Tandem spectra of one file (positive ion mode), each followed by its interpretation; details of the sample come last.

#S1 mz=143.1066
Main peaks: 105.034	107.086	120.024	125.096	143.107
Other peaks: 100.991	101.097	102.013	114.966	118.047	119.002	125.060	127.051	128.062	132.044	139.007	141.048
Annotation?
Fragments with one fitting formula: 125.096 C8H13O+. No confident formula. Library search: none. Eluted at 155 s.

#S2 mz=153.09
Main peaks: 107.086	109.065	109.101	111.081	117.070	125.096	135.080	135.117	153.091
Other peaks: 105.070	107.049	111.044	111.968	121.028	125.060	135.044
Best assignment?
Fragments with one fitting formula: 135.080 C9H11O+, 125.096 C8H13O+, 111.081 C7H11O+, 111.044 C6H7O2+, 109.101 C8H13+, 109.065 C7H9O+, 107.086 C8H11+, 107.049 C7H7O+, 105.070 C8H9+. No confident formula. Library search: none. Eluted at 155 s.

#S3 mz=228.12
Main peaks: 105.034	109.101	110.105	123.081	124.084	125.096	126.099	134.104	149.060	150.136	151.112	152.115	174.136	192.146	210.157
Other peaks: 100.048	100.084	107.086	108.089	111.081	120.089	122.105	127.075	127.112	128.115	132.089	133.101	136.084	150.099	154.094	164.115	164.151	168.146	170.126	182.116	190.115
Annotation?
No confident formula. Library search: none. Eluted at 155 s.

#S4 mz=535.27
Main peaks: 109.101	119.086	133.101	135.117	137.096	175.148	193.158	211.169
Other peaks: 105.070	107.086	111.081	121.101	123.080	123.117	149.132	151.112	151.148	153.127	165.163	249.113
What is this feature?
Fragments with one fitting formula: 151.148 C11H19+, 151.112 C10H15O+, 149.132 C11H17+, 137.096 C9H13O+, 135.117 C10H15+, 133.101 C10H13+, 123.080 C8H11O+, 119.086 C9H11+, 109.101 C8H13+, 107.086 C8H11+. No confident formula. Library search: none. Eluted at 156 s.

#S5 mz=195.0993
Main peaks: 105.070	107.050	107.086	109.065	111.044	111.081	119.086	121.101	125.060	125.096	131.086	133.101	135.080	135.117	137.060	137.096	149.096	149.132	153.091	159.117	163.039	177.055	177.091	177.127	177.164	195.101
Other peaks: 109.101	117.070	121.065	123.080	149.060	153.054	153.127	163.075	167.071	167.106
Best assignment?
Fragments with one fitting formula: 153.091 C9H13O2+, 125.096 C8H13O+, 125.060 C7H9O2+, 123.080 C8H11O+, 121.065 C8H9O+, 111.081 C7H11O+, 109.101 C8H13+. No confident formula. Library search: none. Eluted at 158 s.

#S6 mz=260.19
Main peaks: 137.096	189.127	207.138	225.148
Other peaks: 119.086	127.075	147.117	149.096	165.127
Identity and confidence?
No confident formula. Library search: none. Eluted at 158 s.

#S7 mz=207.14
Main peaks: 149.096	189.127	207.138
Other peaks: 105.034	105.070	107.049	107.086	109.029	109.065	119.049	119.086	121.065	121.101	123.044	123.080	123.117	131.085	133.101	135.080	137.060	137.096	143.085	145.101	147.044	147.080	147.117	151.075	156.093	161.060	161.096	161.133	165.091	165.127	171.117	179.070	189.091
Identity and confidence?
Fragments with one fitting formula: 161.133 C12H17+, 121.065 C8H9O+, 119.086 C9H11+, 109.065 C7H9O+, 109.029 C6H5O2+, 107.086 C8H11+, 105.070 C8H9+. No confident formula. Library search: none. Eluted at 159 s.

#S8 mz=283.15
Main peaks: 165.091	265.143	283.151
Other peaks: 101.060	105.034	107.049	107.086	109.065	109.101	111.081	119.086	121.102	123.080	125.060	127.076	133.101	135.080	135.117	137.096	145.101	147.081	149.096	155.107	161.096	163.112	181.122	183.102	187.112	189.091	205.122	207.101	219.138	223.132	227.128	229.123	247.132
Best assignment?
Fragments with one fitting formula: 155.107 C9H15O2+, 145.101 C11H13+, 133.101 C10H13+, 119.086 C9H11+, 111.081 C7H11O+, 109.101 C8H13+, 107.086 C8H11+, 101.060 C5H9O2+. No confident formula. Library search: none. Eluted at 159 s.

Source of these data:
The study covers: Homo sapiens, Felis catus
Mass spectrometer: qExactive
Study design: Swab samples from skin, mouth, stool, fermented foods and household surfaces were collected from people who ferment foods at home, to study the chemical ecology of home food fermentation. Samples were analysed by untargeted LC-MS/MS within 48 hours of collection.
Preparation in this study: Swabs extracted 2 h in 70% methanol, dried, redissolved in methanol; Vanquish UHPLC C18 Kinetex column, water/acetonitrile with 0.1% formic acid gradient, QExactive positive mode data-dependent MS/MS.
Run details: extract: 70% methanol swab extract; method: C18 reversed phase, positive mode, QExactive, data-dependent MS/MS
Study: Fermentation Festival Samples GNPS
MassIVE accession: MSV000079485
